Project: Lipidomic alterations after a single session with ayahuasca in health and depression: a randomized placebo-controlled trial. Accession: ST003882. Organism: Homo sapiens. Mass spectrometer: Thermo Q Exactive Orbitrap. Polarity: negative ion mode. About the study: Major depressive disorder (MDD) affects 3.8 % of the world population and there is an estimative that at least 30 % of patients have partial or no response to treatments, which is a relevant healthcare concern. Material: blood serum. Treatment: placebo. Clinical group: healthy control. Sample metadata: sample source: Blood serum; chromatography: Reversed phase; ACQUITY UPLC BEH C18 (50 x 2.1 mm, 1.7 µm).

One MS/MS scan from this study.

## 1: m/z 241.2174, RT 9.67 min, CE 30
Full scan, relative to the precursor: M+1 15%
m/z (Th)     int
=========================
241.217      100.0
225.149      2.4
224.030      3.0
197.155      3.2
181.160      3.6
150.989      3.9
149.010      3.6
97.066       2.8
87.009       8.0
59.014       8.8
Likely formula C15H30O2 ([M-H]-, ion C15H29O2-).
